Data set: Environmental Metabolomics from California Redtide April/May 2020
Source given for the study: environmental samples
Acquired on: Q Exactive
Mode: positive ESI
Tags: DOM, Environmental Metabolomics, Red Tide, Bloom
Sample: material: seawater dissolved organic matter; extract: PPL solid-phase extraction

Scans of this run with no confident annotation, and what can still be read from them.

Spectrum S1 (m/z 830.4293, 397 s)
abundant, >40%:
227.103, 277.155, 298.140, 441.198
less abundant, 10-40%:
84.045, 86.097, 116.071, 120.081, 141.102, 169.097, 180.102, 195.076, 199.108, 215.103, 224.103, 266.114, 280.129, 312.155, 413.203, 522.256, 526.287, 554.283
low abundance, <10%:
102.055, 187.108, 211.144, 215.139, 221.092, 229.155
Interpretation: Small ions: 169.097 C8H13N2O2+, 141.102 C7H13N2O+, 120.081 C8H10N+, 116.071 C5H10NO2+, 102.055 C4H8NO2+, 86.097 C5H12N+. Commonly read as 86.097 (leucine or isoleucine immonium), though other structures fit.

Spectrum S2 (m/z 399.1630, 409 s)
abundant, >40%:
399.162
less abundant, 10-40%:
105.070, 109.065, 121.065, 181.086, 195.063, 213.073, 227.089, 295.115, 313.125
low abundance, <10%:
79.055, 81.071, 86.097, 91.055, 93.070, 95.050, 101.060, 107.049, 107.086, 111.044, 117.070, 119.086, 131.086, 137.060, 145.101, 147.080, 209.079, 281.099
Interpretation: Small ions: 145.101 C11H13+, 131.086 C10H11+, 121.065 C8H9O+, 119.086 C9H11+, 117.070 C9H9+, 111.044 C6H7O2+, 109.065 C7H9O+, 107.086 C8H11+, 107.049 C7H7O+, 105.070 C8H9+, 101.060 C5H9O2+, 95.050 C6H7O+, 93.070 C7H9+, 91.055 C7H7+, 86.097 C5H12N+. Commonly read as 91.055 (benzyl or tropylium), 86.097 (leucine or isoleucine immonium), though other structures fit.

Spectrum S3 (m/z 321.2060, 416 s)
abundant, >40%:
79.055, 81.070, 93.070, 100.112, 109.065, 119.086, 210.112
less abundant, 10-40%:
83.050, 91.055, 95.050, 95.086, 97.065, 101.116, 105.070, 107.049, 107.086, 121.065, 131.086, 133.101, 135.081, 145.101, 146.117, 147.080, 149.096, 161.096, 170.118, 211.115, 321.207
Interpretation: C19H29O4+; most likely C19H28O4 as [M+H]+. No structure assigned. (p = 0.91).
Peak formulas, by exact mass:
321.207 = C19H29O4+ precursor
161.096 = C11H13O+
149.096 = C10H13O+
147.080 = C10H11O+
145.101 = C11H13+
135.081 = C9H11O+
133.101 = C10H13+
131.086 = C10H11+
121.065 = C8H9O+
119.086 = C9H11+
109.065 = C7H9O+
107.086 = C8H11+
107.049 = C7H7O+
105.070 = C8H9+
97.065 = C6H9O+
95.086 = C7H11+
95.050 = C6H7O+
93.070 = C7H9+
91.055 = C7H7+
83.050 = C5H7O+
81.070 = C6H9+
79.055 = C6H7+

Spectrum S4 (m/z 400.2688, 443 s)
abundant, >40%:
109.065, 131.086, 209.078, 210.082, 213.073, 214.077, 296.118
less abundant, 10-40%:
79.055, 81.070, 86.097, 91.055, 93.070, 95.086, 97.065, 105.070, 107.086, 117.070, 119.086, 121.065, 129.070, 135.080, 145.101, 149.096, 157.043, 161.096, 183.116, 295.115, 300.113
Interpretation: Ion formula probably C21H38NO6+. (p = 0.79).
Peak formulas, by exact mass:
183.116 = C14H15+
161.096 = C11H13O+
149.096 = C10H13O+
145.101 = C11H13+
135.080 = C9H11O+
131.086 = C10H11+
129.070 = C10H9+
121.065 = C8H9O+
119.086 = C9H11+
117.070 = C9H9+
109.065 = C7H9O+
107.086 = C8H11+
105.070 = C8H9+
97.065 = C6H9O+
95.086 = C7H11+
93.070 = C7H9+
91.055 = C7H7+
81.070 = C6H9+
79.055 = C6H7+

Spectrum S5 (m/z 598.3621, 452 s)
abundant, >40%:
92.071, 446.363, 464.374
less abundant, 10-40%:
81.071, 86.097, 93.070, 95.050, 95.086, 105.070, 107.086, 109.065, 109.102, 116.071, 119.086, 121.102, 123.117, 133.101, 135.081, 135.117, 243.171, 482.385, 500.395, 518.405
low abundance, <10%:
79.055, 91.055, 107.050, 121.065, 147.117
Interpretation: Neutral losses: SO3 to 518.405. Small ions: 147.117 C11H15+, 135.117 C10H15+, 135.081 C9H11O+, 133.101 C10H13+, 123.117 C9H15+, 121.102 C9H13+, 121.065 C8H9O+, 119.086 C9H11+, 116.071 C5H10NO2+, 109.102 C8H13+, 109.065 C7H9O+, 107.086 C8H11+, 107.050 C7H7O+, 105.070 C8H9+, 95.086 C7H11+, 95.050 C6H7O+, 93.070 C7H9+, 92.071 C3H10NO2+, 91.055 C7H7+, 86.097 C5H12N+. Commonly read as 86.097 (leucine or isoleucine immonium), though other structures fit.

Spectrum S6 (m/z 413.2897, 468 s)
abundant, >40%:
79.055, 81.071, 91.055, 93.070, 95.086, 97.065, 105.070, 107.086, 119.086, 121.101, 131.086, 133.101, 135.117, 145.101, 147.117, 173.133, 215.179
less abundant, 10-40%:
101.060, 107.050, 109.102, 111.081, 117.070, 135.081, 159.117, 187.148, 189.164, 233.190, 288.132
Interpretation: Ion formula probably C23H41O6+. (p = 0.59).
Peak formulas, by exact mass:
233.190 = C16H25O+
215.179 = C16H23+
189.164 = C14H21+
187.148 = C14H19+
173.133 = C13H17+
159.117 = C12H15+
147.117 = C11H15+
145.101 = C11H13+
135.117 = C10H15+
135.081 = C9H11O+
133.101 = C10H13+
131.086 = C10H11+
121.101 = C9H13+
119.086 = C9H11+
117.070 = C9H9+
111.081 = C7H11O+
109.102 = C8H13+
107.086 = C8H11+
107.050 = C7H7O+
105.070 = C8H9+
101.060 = C5H9O2+
97.065 = C6H9O+
95.086 = C7H11+
93.070 = C7H9+
91.055 = C7H7+
81.071 = C6H9+
79.055 = C6H7+

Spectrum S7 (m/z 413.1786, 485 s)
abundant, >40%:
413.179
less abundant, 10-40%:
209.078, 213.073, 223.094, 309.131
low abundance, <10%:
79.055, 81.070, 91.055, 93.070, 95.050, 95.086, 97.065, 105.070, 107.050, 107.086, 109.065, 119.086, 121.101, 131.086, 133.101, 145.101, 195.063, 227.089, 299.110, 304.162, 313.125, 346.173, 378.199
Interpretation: C18H30NaO9+; most likely C18H30O9 as [M+Na]+. No structure assigned. (p = 0.87).
Peak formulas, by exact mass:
413.179 = C18H30NaO9+ precursor
313.125 = C13H22NaO7+
309.131 = C14H22NaO6+
299.110 = C12H20NaO7+
227.089 = C9H16NaO5+
223.094 = C10H16NaO4+
213.073 = C8H14NaO5+
209.078 = C9H14NaO4+
195.063 = C8H12NaO4+
145.101 = C11H13+
133.101 = C10H13+
131.086 = C10H11+
121.101 = C9H13+
119.086 = C9H11+
109.065 = C7H9O+
107.086 = C8H11+
107.050 = C7H7O+
105.070 = C8H9+
97.065 = C6H9O+
95.086 = C7H11+
95.050 = C6H7O+
93.070 = C7H9+
91.055 = C7H7+
81.070 = C6H9+
79.055 = C6H7+

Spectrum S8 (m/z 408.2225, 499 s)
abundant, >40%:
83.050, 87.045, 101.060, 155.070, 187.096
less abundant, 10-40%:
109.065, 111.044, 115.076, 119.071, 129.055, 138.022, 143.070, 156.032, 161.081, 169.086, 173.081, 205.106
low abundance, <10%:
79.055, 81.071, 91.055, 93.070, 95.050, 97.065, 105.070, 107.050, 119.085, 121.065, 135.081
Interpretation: C18H34NO9+; most likely C18H30O9 as [M+NH4]+. No structure assigned. (p = 0.78).
Peak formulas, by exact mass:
205.106 = C9H17O5+
187.096 = C9H15O4+
173.081 = C8H13O4+
169.086 = C9H13O3+
161.081 = C7H13O4+
155.070 = C8H11O3+
143.070 = C7H11O3+
135.081 = C9H11O+
129.055 = C6H9O3+
121.065 = C8H9O+
119.085 = C9H11+
119.071 = C5H11O3+
115.076 = C6H11O2+
111.044 = C6H7O2+
109.065 = C7H9O+
107.050 = C7H7O+
105.070 = C8H9+
101.060 = C5H9O2+
97.065 = C6H9O+
95.050 = C6H7O+
93.070 = C7H9+
91.055 = C7H7+
87.045 = C4H7O2+
83.050 = C5H7O+
81.071 = C6H9+
79.055 = C6H7+

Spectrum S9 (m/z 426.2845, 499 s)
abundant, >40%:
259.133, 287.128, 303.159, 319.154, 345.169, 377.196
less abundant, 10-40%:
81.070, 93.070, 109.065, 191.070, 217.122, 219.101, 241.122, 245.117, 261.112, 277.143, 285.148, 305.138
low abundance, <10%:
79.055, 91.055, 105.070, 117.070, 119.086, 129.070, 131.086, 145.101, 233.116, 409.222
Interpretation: Ion formula probably C23H40NO6+. Much of the strong signal is not assigned to this ion.

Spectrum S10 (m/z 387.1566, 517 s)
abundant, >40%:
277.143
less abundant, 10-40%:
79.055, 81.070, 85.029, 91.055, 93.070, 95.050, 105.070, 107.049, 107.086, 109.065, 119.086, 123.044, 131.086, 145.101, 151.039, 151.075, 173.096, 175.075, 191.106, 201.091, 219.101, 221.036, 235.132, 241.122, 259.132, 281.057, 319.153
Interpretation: Small ions: 145.101 C11H13+, 131.086 C10H11+, 123.044 C7H7O2+, 119.086 C9H11+, 109.065 C7H9O+, 107.086 C8H11+, 107.049 C7H7O+, 105.070 C8H9+, 95.050 C6H7O+, 93.070 C7H9+, 91.055 C7H7+, 85.029 C4H5O2+.

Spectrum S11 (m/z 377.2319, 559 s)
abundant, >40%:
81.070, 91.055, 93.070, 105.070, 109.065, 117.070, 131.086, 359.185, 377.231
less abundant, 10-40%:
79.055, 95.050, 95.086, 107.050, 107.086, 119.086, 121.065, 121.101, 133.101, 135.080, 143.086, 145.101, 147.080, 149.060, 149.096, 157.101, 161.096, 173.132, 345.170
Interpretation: C22H33O5+; most likely C22H32O5 as [M+H]+. No structure assigned. (p = 0.85).
Peak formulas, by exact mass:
377.231 = C22H33O5+ precursor
173.132 = C13H17+
161.096 = C11H13O+
157.101 = C12H13+
149.096 = C10H13O+
149.060 = C9H9O2+
147.080 = C10H11O+
145.101 = C11H13+
143.086 = C11H11+
135.080 = C9H11O+
133.101 = C10H13+
131.086 = C10H11+
121.101 = C9H13+
121.065 = C8H9O+
119.086 = C9H11+
117.070 = C9H9+
109.065 = C7H9O+
107.086 = C8H11+
107.050 = C7H7O+
105.070 = C8H9+
95.086 = C7H11+
95.050 = C6H7O+
93.070 = C7H9+
91.055 = C7H7+
81.070 = C6H9+
79.055 = C6H7+

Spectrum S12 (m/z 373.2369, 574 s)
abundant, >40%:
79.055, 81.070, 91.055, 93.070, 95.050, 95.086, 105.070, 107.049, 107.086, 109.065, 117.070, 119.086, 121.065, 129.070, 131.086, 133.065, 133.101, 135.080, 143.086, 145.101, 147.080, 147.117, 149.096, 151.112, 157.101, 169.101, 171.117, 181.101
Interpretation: Tentatively Prorenoate, CC12CCC(=O)C=C1C1CC1C1C2CCC2(C)C1CCC2(O)CCC(=O)O or a related isomer (C23H32O4, [M+H]+). (p = 0.50).
Peak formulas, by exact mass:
181.101 = C14H13+
171.117 = C13H15+
169.101 = C13H13+
157.101 = C12H13+
151.112 = C10H15O+
149.096 = C10H13O+
147.117 = C11H15+
147.080 = C10H11O+
145.101 = C11H13+
143.086 = C11H11+
135.080 = C9H11O+
133.101 = C10H13+
133.065 = C9H9O+
131.086 = C10H11+
129.070 = C10H9+
121.065 = C8H9O+
119.086 = C9H11+
117.070 = C9H9+
109.065 = C7H9O+
107.086 = C8H11+
107.049 = C7H7O+
105.070 = C8H9+
95.086 = C7H11+
95.050 = C6H7O+
93.070 = C7H9+
91.055 = C7H7+
81.070 = C6H9+
79.055 = C6H7+
Candidates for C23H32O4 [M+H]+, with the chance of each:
Prorenoate, CC12CCC(=O)C=C1C1CC1C1C2CCC2(C)C1CCC2(O)CCC(=O)O: 0.16
CCC=CCC(O)C=CC=CCC=CC=CC(C=O)CC=CCCOC=O: 0.06
not listed: 0.78

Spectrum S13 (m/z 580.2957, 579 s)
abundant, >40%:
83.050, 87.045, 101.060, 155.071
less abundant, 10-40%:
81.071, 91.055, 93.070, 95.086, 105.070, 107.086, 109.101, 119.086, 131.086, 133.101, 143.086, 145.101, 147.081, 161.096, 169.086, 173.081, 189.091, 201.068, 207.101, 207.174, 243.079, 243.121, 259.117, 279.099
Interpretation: Ion formula probably C26H46NO13+. (p = 0.63).
Peak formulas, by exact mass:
259.117 = C12H19O6+
207.174 = C14H23O+
207.101 = C12H15O3+
189.091 = C12H13O2+
173.081 = C8H13O4+
169.086 = C9H13O3+
161.096 = C11H13O+
155.071 = C8H11O3+
147.081 = C10H11O+
145.101 = C11H13+
143.086 = C11H11+
133.101 = C10H13+
131.086 = C10H11+
119.086 = C9H11+
109.101 = C8H13+
107.086 = C8H11+
105.070 = C8H9+
101.060 = C5H9O2+
95.086 = C7H11+
93.070 = C7H9+
91.055 = C7H7+
87.045 = C4H7O2+
83.050 = C5H7O+
81.071 = C6H9+

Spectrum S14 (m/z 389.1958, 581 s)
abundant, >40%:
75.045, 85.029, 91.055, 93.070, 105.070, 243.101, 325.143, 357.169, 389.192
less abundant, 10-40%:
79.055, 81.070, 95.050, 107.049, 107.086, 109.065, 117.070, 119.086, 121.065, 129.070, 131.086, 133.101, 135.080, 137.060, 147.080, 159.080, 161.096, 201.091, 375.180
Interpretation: Neutral losses: CH4O to 357.169. Small ions: 161.096 C11H13O+, 147.080 C10H11O+, 135.080 C9H11O+, 133.101 C10H13+, 131.086 C10H11+, 129.070 C10H9+, 121.065 C8H9O+, 119.086 C9H11+, 117.070 C9H9+, 109.065 C7H9O+, 107.086 C8H11+, 107.049 C7H7O+, 105.070 C8H9+, 95.050 C6H7O+, 93.070 C7H9+, 91.055 C7H7+, 85.029 C4H5O2+, 79.055 C6H7+. Commonly read as 91.055 (benzyl or tropylium), though other structures fit.

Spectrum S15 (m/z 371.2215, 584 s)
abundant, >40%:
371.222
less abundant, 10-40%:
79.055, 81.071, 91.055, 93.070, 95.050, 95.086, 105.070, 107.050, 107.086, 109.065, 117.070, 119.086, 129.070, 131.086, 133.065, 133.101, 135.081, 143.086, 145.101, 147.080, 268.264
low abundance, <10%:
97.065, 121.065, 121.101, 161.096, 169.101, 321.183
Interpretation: C23H31O4+; most likely C23H30O4 as [M+H]+. No structure assigned. (p = 0.77).
Peak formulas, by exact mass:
371.222 = C23H31O4+ precursor
169.101 = C13H13+
161.096 = C11H13O+
147.080 = C10H11O+
145.101 = C11H13+
143.086 = C11H11+
135.081 = C9H11O+
133.101 = C10H13+
133.065 = C9H9O+
131.086 = C10H11+
129.070 = C10H9+
121.101 = C9H13+
121.065 = C8H9O+
119.086 = C9H11+
117.070 = C9H9+
109.065 = C7H9O+
107.086 = C8H11+
107.050 = C7H7O+
105.070 = C8H9+
97.065 = C6H9O+
95.086 = C7H11+
95.050 = C6H7O+
93.070 = C7H9+
91.055 = C7H7+
81.071 = C6H9+
79.055 = C6H7+

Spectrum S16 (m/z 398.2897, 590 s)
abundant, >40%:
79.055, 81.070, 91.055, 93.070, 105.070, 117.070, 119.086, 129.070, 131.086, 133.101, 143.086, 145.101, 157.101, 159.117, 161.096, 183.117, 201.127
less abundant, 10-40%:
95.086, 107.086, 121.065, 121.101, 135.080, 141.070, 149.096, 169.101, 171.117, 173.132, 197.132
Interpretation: C22H40NO5+; most likely C22H36O5 as [M+NH4]+. No structure assigned. (p = 0.79).
Peak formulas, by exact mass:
201.127 = C14H17O+
197.132 = C15H17+
183.117 = C14H15+
173.132 = C13H17+
171.117 = C13H15+
169.101 = C13H13+
161.096 = C11H13O+
159.117 = C12H15+
157.101 = C12H13+
149.096 = C10H13O+
145.101 = C11H13+
143.086 = C11H11+
141.070 = C11H9+
135.080 = C9H11O+
133.101 = C10H13+
131.086 = C10H11+
129.070 = C10H9+
121.101 = C9H13+
121.065 = C8H9O+
119.086 = C9H11+
117.070 = C9H9+
107.086 = C8H11+
105.070 = C8H9+
95.086 = C7H11+
93.070 = C7H9+
91.055 = C7H7+
81.070 = C6H9+
79.055 = C6H7+

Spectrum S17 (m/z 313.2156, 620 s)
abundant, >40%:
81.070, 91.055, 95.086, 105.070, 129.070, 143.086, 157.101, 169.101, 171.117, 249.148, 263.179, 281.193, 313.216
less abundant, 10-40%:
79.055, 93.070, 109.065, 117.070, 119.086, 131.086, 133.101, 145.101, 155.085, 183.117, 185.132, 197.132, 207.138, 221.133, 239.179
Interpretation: The ion is C21H29O2+. (p = 1.00).
Peak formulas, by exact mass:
313.216 = C21H29O2+ precursor
263.179 = C20H23+ (loss of CH6O2)
239.179 = C18H23+ (loss of C3H6O2)
207.138 = C13H19O2+
197.132 = C15H17+
185.132 = C14H17+
183.117 = C14H15+
171.117 = C13H15+
169.101 = C13H13+
157.101 = C12H13+
155.085 = C12H11+
145.101 = C11H13+
143.086 = C11H11+
133.101 = C10H13+
131.086 = C10H11+
129.070 = C10H9+
119.086 = C9H11+
117.070 = C9H9+
109.065 = C7H9O+
105.070 = C8H9+
95.086 = C7H11+
93.070 = C7H9+
91.055 = C7H7+
81.070 = C6H9+
79.055 = C6H7+

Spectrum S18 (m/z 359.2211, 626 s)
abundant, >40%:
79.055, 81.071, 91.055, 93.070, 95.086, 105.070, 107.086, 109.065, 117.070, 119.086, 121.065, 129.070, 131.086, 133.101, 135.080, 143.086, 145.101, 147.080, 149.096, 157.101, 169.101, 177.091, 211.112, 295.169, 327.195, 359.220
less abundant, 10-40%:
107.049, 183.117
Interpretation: C22H31O4+; most likely C22H30O4 as [M+H]+. No structure assigned. (p = 0.85).
Peak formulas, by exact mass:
359.220 = C22H31O4+ precursor
327.195 = C21H27O3+ (loss of CH4O)
295.169 = C20H23O2+ (loss of C2H8O2)
211.112 = C15H15O+
183.117 = C14H15+
177.091 = C11H13O2+
169.101 = C13H13+
157.101 = C12H13+
149.096 = C10H13O+
147.080 = C10H11O+
145.101 = C11H13+
143.086 = C11H11+
135.080 = C9H11O+
133.101 = C10H13+
131.086 = C10H11+
129.070 = C10H9+
121.065 = C8H9O+
119.086 = C9H11+
117.070 = C9H9+
109.065 = C7H9O+
107.086 = C8H11+
107.049 = C7H7O+
105.070 = C8H9+
95.086 = C7H11+
93.070 = C7H9+
91.055 = C7H7+
81.071 = C6H9+
79.055 = C6H7+
Candidates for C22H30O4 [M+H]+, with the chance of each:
Canrenoic acid, CC12CCC(=O)C=C1C=CC1C2CCC2(C)C1CCC2(O)CCC(=O)O: 0.16
not listed: 0.84

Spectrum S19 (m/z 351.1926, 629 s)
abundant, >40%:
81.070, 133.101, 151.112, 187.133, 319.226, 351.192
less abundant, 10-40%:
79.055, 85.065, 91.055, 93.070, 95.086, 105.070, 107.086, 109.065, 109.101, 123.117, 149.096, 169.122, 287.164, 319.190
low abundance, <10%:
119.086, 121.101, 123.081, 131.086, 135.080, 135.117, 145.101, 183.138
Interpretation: Ion formula probably C19H23N6O+. The call may need more than this one scan. (p = 0.65).
Peak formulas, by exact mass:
351.192 = C19H23N6O+ precursor
151.112 = C10H15O+
149.096 = C10H13O+
145.101 = C11H13+
135.117 = C10H15+
135.080 = C9H11O+
133.101 = C10H13+
131.086 = C10H11+
123.117 = C9H15+
123.081 = C8H11O+
121.101 = C9H13+
119.086 = C9H11+
109.101 = C8H13+
109.065 = C7H9O+
107.086 = C8H11+
105.070 = C8H9+
95.086 = C7H11+
93.070 = C7H9+
91.055 = C7H7+
85.065 = C5H9O+
81.070 = C6H9+
79.055 = C6H7+
